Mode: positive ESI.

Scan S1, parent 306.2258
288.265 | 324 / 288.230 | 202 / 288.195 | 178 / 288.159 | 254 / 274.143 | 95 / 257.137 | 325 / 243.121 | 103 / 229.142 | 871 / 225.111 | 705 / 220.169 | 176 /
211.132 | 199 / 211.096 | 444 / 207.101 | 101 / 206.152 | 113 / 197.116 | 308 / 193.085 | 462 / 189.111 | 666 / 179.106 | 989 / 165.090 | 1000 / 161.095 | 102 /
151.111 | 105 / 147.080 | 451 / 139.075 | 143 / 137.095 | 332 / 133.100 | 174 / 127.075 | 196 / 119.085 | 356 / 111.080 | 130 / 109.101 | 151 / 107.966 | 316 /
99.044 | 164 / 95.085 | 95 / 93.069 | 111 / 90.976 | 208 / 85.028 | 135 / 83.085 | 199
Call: Tentative composition C15H32NO5+. Another ion of the same compound would help confirm this. Retention 7.4 min.
Peaks:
- 229.142: C12H21O4+ (loss of C3H11NO)
- 220.169: C14H22NO+ (loss of CH10O4)
- 211.132: C12H19O3+ (loss of C3H13NO2)
- 206.152: C13H20NO+
- 189.111: C9H17O4+
- 165.090: C10H13O2+
- 161.095: C11H13O+
- 151.111: C10H15O+
- 147.080: C10H11O+
- 139.075: C8H11O2+
- 137.095: C9H13O+
- 133.100: C10H13+
- 127.075: C7H11O2+
- 119.085: C9H11+
- 111.080: C7H11O+
- 109.101: C8H13+
- 99.044: C5H7O2+
- 95.085: C7H11+
- 93.069: C7H9+
- 85.028: C4H5O2+
- 83.085: C6H11+

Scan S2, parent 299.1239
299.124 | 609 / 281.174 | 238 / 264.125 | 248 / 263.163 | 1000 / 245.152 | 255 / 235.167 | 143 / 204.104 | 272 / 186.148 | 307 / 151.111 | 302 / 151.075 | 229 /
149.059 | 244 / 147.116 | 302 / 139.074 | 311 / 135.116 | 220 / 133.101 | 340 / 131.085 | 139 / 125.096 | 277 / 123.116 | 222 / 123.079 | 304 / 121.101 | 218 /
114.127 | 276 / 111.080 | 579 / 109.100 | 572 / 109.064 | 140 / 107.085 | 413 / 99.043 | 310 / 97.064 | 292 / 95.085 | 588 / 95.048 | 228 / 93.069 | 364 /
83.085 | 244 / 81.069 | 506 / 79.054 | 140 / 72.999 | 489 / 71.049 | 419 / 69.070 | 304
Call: Likely formula C13H24O5 ([M+K]+, ion C13H24KO5+). Another ion of the same compound would help confirm this. Retention 7.4 min.
Peaks:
- 299.124: C13H24KO5+ precursor
- 151.111: C10H15O+
- 151.075: C9H11O2+
- 149.059: C9H9O2+
- 147.116: C11H15+
- 139.074: C8H11O2+
- 135.116: C10H15+
- 133.101: C10H13+
- 131.085: C10H11+
- 125.096: C8H13O+
- 123.116: C9H15+
- 123.079: C8H11O+
- 121.101: C9H13+
- 111.080: C7H11O+
- 109.100: C8H13+
- 109.064: C7H9O+
- 107.085: C8H11+
- 99.043: C5H7O2+
- 97.064: C6H9O+
- 95.085: C7H11+
- 95.048: C6H7O+
- 93.069: C7H9+
- 83.085: C6H11+
- 81.069: C6H9+
- 79.054: C6H7+
- 71.049: C4H7O+
- 69.070: C5H9+

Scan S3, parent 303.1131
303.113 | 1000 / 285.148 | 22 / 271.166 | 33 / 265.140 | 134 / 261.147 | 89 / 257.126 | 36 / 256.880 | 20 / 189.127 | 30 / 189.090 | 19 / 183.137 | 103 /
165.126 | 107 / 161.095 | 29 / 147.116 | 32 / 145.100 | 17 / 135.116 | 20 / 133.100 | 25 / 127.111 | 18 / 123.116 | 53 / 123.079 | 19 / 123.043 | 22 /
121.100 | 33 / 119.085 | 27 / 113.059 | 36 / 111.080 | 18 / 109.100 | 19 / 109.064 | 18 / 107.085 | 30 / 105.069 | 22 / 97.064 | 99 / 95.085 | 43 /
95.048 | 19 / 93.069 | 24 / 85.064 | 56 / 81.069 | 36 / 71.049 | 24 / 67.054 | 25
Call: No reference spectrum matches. No confident formula. By mass alone: 165.126 C11H17O+, 147.116 C11H15+, 145.100 C11H13+, 135.116 C10H15+, 133.100 C10H13+, 123.116 C9H15+, 123.079 C8H11O+, 123.043 C7H7O2+, 121.100 C9H13+, 119.085 C9H11+, 113.059 C6H9O2+, 111.080 C7H11O+, 109.100 C8H13+, 109.064 C7H9O+, 107.085 C8H11+, 105.069 C8H9+, 97.064 C6H9O+, 95.085 C7H11+, 95.048 C6H7O+, 93.069 C7H9+, 85.064 C5H9O+, 81.069 C6H9+, 71.049 C4H7O+, 67.054 C5H7+. Retention 7.4 min.

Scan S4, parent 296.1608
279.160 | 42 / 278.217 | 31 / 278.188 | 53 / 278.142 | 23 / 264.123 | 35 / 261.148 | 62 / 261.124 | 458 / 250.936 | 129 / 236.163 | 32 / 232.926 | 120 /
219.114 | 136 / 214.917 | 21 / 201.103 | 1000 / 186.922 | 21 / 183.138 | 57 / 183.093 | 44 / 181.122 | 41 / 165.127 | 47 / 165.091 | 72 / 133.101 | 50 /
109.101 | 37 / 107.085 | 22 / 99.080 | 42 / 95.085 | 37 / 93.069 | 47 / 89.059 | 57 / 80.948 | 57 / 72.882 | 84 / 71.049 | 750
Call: Tentative composition C13H27ClNO4+. Another ion of the same compound would help confirm this. Retention 7.5 min.
Peaks:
- 261.124: C13H22ClO3+ (loss of H2O + NH3)
- 219.114: C11H20ClO2+ (loss of C2H7NO2)
- 201.103: C11H18ClO+ (loss of C2H9NO3)
- 183.093: C11H16Cl+
- 181.122: C11H17O2+
- 165.127: C11H17O+
- 133.101: C10H13+
- 99.080: C6H11O+
- 93.069: C7H9+
- 89.059: C4H9O2+
- 71.049: C4H7O+

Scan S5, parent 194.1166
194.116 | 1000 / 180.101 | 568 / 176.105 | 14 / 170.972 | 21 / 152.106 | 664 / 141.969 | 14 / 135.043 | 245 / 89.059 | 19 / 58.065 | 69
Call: [M+H]+ of C11H15NO2; a weak lead is fusaric acid methyl ester, CCCCc1ccc(C(=O)OC)nc1 or something close to it. Likely class: Pyridines and derivatives. Retention 7.5 min.
Possible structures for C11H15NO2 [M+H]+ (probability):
- fusaric acid methyl ester, CCCCc1ccc(C(=O)OC)nc1, p=33%
- none of these, p=67%
Peaks:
- 194.116: C11H16NO2+ precursor
- 180.101: C10H14NO2+ (loss of CH2)
- 152.106: C9H14NO+ (loss of C2H2O)
- 135.043: C8H7O2+ (loss of C3H9N)
- 58.065: C3H8N+

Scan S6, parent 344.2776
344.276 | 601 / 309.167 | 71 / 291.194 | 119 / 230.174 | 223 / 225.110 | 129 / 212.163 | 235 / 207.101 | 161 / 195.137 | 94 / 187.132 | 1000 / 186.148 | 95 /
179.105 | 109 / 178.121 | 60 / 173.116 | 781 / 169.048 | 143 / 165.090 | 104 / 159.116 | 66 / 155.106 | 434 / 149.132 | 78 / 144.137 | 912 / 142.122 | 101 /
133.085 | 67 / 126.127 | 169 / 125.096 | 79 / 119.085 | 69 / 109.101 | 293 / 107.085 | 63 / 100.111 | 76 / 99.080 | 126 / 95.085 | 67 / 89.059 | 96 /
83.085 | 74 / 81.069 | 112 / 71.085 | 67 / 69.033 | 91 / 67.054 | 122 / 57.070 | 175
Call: Tentative composition C19H38NO4+. Retention 7.5 min.
Peaks:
- 344.276: C19H38NO4+ precursor
- 230.174: C12H24NO3+
- 212.163: C12H22NO2+
- 187.132: C10H19O3+
- 186.148: C10H20NO2+
- 179.105: C11H15O2+
- 178.121: C11H16NO+
- 173.116: C9H17O3+
- 165.090: C10H13O2+
- 159.116: C12H15+
- 155.106: C9H15O2+
- 149.132: C11H17+
- 144.137: C8H18NO+
- 142.122: C8H16NO+
- 126.127: C8H16N+
- 125.096: C8H13O+
- 119.085: C9H11+
- 109.101: C8H13+
- 107.085: C8H11+
- 100.111: C6H14N+
- 99.080: C6H11O+
- 95.085: C7H11+
- 83.085: C6H11+
- 81.069: C6H9+
- 71.085: C5H11+
- 69.033: C4H5O+
- 67.054: C5H7+
- 57.070: C4H9+

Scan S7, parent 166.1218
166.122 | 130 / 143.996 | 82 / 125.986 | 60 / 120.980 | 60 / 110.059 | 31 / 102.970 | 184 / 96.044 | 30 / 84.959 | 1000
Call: Tentative composition C10H16NO+. This spectrum alone may not be enough to confirm it. Much of the strong signal is not assigned to this ion. Retention 7.5 min.

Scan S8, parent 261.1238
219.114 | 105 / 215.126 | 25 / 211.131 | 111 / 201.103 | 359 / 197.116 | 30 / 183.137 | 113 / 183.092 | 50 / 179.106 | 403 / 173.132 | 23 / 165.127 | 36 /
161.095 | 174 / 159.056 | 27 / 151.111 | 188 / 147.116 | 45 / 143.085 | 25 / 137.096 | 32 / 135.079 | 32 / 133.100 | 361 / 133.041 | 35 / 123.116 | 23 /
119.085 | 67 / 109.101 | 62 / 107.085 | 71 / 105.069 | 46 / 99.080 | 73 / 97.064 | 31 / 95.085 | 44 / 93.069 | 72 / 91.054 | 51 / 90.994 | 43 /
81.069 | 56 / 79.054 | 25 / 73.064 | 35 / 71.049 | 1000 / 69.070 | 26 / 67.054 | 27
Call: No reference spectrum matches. Tentative formulas, best first: C12H22O4P+, score 0.31; C14H22KO2+, score 0.09. Mass differences fit C2H2O to 219.114, C2H4O2 to 201.103. By mass alone: 151.111 C10H15O+, 133.100 C10H13+, 119.085 C9H11+, 109.101 C8H13+, 107.085 C8H11+, 99.080 C6H11O+, 93.069 C7H9+, 91.054 C7H7+, 81.069 C6H9+, 71.049 C4H7O+. Retention 7.4 min.

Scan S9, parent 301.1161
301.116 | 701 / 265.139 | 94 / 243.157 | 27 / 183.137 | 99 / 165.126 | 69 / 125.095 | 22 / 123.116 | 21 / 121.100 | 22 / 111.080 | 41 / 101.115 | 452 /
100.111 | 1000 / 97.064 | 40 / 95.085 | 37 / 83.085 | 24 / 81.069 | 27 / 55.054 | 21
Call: Ion formula C13H23ClNaO4+; adduct and structure open. This scan alone may not settle the call. Much of the strong signal is not assigned to this ion. Retention 7.3 min.

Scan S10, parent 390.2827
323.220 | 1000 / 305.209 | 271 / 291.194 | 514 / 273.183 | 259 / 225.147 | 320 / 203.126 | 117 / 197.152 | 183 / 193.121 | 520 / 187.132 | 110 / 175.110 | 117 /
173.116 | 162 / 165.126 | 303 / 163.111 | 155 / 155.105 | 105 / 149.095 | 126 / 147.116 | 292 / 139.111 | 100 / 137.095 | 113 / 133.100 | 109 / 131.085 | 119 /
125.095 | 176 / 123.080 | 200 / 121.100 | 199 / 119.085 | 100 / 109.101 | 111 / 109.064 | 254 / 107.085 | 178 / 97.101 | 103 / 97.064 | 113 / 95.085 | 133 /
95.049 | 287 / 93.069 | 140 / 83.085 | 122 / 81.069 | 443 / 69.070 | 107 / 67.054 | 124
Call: Likely formula C20H36O6 ([M+NH4]+, ion C20H40NO6+). Retention 7.5 min.
Peaks:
- 323.220: C19H31O4+ (loss of CH9NO2)
- 305.209: C19H29O3+ (loss of CH11NO3)
- 291.194: C18H27O3+ (loss of C2H13NO3)
- 273.183: C18H25O2+
- 203.126: C10H19O4+
- 197.152: C12H21O2+
- 193.121: C12H17O2+
- 187.132: C10H19O3+
- 175.110: C12H15O+
- 173.116: C9H17O3+
- 165.126: C11H17O+
- 163.111: C11H15O+
- 155.105: C9H15O2+
- 149.095: C10H13O+
- 147.116: C11H15+
- 139.111: C9H15O+
- 137.095: C9H13O+
- 133.100: C10H13+
- 131.085: C10H11+
- 125.095: C8H13O+
- 123.080: C8H11O+
- 121.100: C9H13+
- 119.085: C9H11+
- 109.101: C8H13+
- 109.064: C7H9O+
- 107.085: C8H11+
- 97.101: C7H13+
- 97.064: C6H9O+
- 95.085: C7H11+
- 95.049: C6H7O+
- 93.069: C7H9+
- 83.085: C6H11+
- 81.069: C6H9+
- 69.070: C5H9+
- 67.054: C5H7+

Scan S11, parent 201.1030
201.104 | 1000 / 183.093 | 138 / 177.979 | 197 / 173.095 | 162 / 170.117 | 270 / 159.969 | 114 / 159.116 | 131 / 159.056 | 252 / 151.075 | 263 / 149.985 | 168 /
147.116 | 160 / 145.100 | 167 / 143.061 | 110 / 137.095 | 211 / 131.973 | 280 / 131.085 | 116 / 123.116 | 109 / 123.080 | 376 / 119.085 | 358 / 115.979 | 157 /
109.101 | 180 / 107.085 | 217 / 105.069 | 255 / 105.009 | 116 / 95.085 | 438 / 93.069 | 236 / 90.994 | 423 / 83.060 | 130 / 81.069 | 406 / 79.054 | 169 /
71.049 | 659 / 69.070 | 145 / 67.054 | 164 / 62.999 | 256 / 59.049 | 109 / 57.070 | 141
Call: Tentative composition C11H18ClO+. Retention 7.4 min.
Peaks:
- 201.104: C11H18ClO+ precursor
- 183.093: C11H16Cl+ (loss of H2O)
- 159.056: C8H12ClO+ (loss of C3H6)
- 147.116: C11H15+ (loss of H3ClO)
- 143.061: C8H12Cl+ (loss of C3H6O)
- 137.095: C9H13O+ (loss of C2H5Cl)
- 123.116: C9H15+ (loss of C2H3ClO)
- 123.080: C8H11O+ (loss of C3H7Cl)
- 119.085: C9H11+ (loss of C2H7ClO)
- 109.101: C8H13+ (loss of C3H5ClO)
- 107.085: C8H11+ (loss of C3H7ClO)
- 105.069: C8H9+ (loss of C3H9ClO)
- 105.009: C4H6ClO+ (loss of C7H12)
- 95.085: C7H11+
- 93.069: C7H9+
- 90.994: C3H4ClO+
- 81.069: C6H9+
- 79.054: C6H7+
- 71.049: C4H7O+
- 69.070: C5H9+
- 67.054: C5H7+
- 62.999: C2H4Cl+
- 59.049: C3H7O+
- 57.070: C4H9+

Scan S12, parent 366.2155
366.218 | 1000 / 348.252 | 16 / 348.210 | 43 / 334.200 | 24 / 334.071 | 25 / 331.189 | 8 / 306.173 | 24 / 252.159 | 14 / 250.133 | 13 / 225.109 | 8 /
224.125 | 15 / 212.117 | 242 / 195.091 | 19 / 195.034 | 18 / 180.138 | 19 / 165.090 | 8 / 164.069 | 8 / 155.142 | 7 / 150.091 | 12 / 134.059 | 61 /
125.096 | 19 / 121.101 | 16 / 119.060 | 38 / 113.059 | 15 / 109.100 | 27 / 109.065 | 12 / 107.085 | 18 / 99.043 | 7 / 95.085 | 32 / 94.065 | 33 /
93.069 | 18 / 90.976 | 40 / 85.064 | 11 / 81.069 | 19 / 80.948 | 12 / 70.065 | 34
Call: Tentative composition C22H28N3O2+. Retention 7.3 min.
Peaks:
- 366.218: C22H28N3O2+ precursor
- 250.133: C16H16N3+
- 212.117: C13H14N3+
- 195.091: C13H11N2+
- 180.138: C11H18NO+
- 150.091: C9H12NO+
- 134.059: C8H8NO+
- 125.096: C8H13O+
- 121.101: C9H13+
- 119.060: C7H7N2+
- 113.059: C6H9O2+
- 109.100: C8H13+
- 109.065: C7H9O+
- 107.085: C8H11+
- 95.085: C7H11+
- 94.065: C6H8N+
- 93.069: C7H9+
- 85.064: C5H9O+
- 81.069: C6H9+
- 70.065: C4H8N+

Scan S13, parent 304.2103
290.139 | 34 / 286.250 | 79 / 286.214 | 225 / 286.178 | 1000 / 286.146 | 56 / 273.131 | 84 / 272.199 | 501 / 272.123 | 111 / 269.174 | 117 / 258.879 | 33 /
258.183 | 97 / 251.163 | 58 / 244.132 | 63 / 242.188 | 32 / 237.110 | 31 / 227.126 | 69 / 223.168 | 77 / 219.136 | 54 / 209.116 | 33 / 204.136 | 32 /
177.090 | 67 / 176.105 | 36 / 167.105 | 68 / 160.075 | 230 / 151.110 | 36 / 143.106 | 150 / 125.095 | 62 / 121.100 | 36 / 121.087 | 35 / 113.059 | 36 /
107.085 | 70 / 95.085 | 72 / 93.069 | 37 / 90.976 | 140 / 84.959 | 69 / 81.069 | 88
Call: Ion formula C15H30NO5+; adduct and structure open. This scan alone may not settle the call. Retention 7.5 min.

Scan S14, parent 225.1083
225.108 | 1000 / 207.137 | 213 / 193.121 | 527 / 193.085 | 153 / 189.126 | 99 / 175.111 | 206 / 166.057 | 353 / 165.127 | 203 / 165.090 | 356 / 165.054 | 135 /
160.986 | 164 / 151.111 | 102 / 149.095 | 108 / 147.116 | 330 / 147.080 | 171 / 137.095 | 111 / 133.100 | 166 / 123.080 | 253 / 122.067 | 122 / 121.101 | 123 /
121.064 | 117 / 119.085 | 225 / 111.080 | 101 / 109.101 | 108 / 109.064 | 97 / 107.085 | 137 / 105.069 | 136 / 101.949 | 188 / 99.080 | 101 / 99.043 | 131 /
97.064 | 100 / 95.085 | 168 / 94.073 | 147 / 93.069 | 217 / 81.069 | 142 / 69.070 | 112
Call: Tentative composition C10H18NaO4+. This scan alone may not settle the call. Retention 7.5 min.
Peaks:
- 225.108: C10H18NaO4+ precursor
- 165.090: C10H13O2+ (loss of H5NaO2)
- 151.111: C10H15O+ (loss of H3NaO3)
- 149.095: C10H13O+ (loss of H5NaO3)
- 147.080: C10H11O+ (loss of H7NaO3)
- 137.095: C9H13O+ (loss of CH5NaO3)
- 133.100: C10H13+ (loss of H5NaO4)
- 123.080: C8H11O+
- 121.101: C9H13+
- 121.064: C8H9O+
- 119.085: C9H11+
- 111.080: C7H11O+
- 109.101: C8H13+
- 109.064: C7H9O+
- 107.085: C8H11+
- 105.069: C8H9+
- 99.080: C6H11O+
- 99.043: C5H7O2+
- 97.064: C6H9O+
- 95.085: C7H11+
- 93.069: C7H9+
- 81.069: C6H9+
- 69.070: C5H9+

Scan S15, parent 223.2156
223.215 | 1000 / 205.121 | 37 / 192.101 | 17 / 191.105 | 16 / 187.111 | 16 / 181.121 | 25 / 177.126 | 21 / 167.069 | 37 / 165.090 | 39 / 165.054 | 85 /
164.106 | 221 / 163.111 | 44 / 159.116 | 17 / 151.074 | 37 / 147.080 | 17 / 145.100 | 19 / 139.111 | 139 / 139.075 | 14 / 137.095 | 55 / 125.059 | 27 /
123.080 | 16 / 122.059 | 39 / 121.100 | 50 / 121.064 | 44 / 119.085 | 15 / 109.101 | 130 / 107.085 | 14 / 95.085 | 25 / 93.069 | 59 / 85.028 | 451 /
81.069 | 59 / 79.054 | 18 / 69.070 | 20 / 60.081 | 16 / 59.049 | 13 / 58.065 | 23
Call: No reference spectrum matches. No confident formula. By mass alone: 121.100 C9H13+, 109.101 C8H13+, 95.085 C7H11+, 93.069 C7H9+, 81.069 C6H9+, 58.065 C3H8N+. Retention 7.4 min.

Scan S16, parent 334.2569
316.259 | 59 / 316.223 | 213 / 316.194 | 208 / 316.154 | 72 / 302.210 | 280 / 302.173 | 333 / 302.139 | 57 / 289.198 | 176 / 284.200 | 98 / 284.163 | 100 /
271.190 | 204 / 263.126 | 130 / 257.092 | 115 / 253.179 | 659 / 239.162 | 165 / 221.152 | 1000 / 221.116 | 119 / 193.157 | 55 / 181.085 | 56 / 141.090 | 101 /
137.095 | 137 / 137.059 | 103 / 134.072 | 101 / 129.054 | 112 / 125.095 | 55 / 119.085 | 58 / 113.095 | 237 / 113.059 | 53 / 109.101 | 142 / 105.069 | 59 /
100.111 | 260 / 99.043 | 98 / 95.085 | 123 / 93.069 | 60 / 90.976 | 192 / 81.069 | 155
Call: Ion formula C17H36NO5+; adduct and structure open. This scan alone may not settle the call. Retention 7.5 min.
Peaks:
- 289.198: C15H29O5+ (loss of C2H7N)
- 271.190: C15H27O4+ (loss of C2H9NO)
- 253.179: C15H25O3+ (loss of C2H11NO2)
- 239.162: C14H23O3+ (loss of C3H13NO2)
- 221.152: C14H21O2+
- 181.085: C10H13O3+
- 141.090: C8H13O2+
- 137.095: C9H13O+
- 137.059: C8H9O2+
- 134.072: C9H10O+•
- 129.054: C6H9O3+
- 125.095: C8H13O+
- 119.085: C9H11+
- 113.095: C7H13O+
- 113.059: C6H9O2+
- 109.101: C8H13+
- 105.069: C8H9+
- 99.043: C5H7O2+
- 95.085: C7H11+
- 93.069: C7H9+
- 81.069: C6H9+

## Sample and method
Listed for the study as a whole: environmental samples, Synechococcus
Instrument: Q Exactive Plus
Preparation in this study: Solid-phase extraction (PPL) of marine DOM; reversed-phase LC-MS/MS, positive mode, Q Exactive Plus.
Method: positive mode MS2, Q Exactive Plus
Material: algal extract
Study: DOM Inter-Laboratory-LCMS-2021-Lab030
